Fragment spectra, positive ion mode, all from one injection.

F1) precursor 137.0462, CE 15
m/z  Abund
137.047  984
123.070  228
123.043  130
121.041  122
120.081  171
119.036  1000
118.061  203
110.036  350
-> Tentatively Hypoxanthine, Oc1ncnc2nc[nH]c12 (C5H4N4O, [M+H]+). Observed at 1.0 min.

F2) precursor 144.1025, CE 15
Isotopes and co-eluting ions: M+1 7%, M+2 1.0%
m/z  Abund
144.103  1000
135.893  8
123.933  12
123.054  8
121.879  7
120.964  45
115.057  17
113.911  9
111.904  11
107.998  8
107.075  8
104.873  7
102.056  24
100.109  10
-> Composition C7H14NO2+; not identified further. This scan alone may not settle the call. Observed at 1.0 min.

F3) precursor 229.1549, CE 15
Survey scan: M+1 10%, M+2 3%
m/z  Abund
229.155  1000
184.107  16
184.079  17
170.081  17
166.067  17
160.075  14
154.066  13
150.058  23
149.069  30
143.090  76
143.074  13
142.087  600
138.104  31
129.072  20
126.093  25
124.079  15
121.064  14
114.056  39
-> Tentatively Tmap, CC(C(=O)N1CCCC1C(=O)[O-])[N+](C)(C)C (C11H21N2O3, [M]+). This scan alone may not settle the call. Observed at 1.1 min.
Peak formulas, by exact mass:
114.056 C5H8NO2+
142.087 C7H12NO2+ (loss of C4H9NO)
229.155 C11H21N2O3+ precursor
Structure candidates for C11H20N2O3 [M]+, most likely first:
0.63 Tmap, CC(C(=O)N1CCCC1C(=O)[O-])[N+](C)(C)C
0.37 other

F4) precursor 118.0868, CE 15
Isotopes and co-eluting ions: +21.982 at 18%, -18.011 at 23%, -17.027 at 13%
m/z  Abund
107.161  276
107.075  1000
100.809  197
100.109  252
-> Ion formula probably C5H12NO2+. This scan alone may not settle the call. Much of the strong signal is not assigned to this ion. Observed at 1.1 min.

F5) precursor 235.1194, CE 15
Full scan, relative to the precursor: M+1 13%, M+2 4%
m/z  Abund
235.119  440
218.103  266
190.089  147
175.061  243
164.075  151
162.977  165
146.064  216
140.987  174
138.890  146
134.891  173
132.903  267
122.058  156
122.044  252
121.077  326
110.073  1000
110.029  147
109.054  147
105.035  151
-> Composition C11H15N4O2+; not identified further. This scan alone may not settle the call. Much of the strong signal is not assigned to this ion. Observed at 1.1 min.

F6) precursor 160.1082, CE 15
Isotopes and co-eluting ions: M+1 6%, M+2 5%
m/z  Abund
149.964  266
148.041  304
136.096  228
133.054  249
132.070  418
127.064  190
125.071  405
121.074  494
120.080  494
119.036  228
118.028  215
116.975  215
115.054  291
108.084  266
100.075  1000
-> Ion formula probably C6H14N3O2+. This scan alone may not settle the call. Much of the strong signal is not assigned to this ion. Observed at 1.1 min.

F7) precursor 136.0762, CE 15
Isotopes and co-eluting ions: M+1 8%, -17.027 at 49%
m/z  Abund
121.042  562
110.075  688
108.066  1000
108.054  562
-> Ion formula probably C8H10NO+. May be an in-source fragment. Much of the strong signal is not assigned to this ion. Observed at 1.1 min.

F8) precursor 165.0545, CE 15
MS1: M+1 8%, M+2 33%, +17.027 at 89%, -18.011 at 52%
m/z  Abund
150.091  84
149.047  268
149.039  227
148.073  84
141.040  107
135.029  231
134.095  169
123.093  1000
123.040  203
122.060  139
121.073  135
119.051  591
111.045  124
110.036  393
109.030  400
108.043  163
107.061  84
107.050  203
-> Ion formula probably C9H9O3+. Much of the strong signal is not assigned to this ion. Observed at 1.2 min.

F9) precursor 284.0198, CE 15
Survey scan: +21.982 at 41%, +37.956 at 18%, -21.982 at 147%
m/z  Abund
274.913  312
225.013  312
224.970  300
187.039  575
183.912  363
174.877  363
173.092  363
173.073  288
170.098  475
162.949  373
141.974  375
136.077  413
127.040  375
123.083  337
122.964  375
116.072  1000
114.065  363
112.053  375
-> Composition C9H11NNaO6S+; not identified further. This ion alone may not settle the call. Much of the strong signal is not assigned to this ion. Observed at 1.2 min.

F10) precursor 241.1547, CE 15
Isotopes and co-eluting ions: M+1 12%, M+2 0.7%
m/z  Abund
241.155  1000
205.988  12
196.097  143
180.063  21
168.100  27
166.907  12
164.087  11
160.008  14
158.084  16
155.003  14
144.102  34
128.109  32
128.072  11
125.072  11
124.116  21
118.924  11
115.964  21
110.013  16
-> Ion formula probably C12H21N2O3+. This scan alone may not settle the call. Observed at 1.3 min.
Peak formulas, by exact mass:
125.072 C6H9N2O+
128.072 C6H10NO2+
128.109 C7H14NO+
144.102 C7H14NO2+ (loss of C5H7NO)
196.097 C10H14NO3+ (loss of C2H7N)
241.155 C12H21N2O3+ precursor

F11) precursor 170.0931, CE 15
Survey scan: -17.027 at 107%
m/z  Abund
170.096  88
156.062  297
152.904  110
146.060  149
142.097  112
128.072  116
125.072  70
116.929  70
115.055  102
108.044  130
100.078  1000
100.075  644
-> Composition C7H12N3O2+; not identified further. This scan alone may not settle the call. Much of the strong signal is not assigned to this ion. Observed at 1.3 min.

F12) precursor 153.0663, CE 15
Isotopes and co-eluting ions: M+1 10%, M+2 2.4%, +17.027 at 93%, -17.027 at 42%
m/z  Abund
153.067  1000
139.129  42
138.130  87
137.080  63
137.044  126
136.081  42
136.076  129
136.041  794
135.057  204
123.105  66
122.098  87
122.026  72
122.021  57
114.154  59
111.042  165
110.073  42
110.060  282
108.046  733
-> Composition C7H9N2O2+; not identified further. This scan alone may not settle the call. Observed at 1.3 min.

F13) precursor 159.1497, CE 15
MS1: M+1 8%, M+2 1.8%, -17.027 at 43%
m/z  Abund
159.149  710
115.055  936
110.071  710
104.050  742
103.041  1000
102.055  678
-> Ion formula probably C8H19N2O+. Much of the strong signal is not assigned to this ion. Observed at 1.3 min.

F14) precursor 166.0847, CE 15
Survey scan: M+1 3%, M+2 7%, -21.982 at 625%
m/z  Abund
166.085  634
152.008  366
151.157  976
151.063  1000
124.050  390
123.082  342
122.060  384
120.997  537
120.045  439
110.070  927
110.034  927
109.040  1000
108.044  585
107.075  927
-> Ion formula probably C9H12NO2+. This scan alone may not settle the call. Much of the strong signal is not assigned to this ion. Observed at 1.4 min.

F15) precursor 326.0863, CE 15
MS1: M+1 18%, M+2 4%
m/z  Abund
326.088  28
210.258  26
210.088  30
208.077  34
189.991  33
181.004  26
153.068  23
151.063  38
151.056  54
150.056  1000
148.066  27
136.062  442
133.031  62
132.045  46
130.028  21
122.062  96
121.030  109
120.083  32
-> Ion formula probably C14H16NO8+. This scan alone may not settle the call. Observed at 1.4 min.
Peak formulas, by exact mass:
121.030 C7H5O2+
132.045 C8H6NO+
150.056 C8H8NO2+
326.088 C14H16NO8+ precursor

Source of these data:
Instrument: Waters SYNAPT G2-S
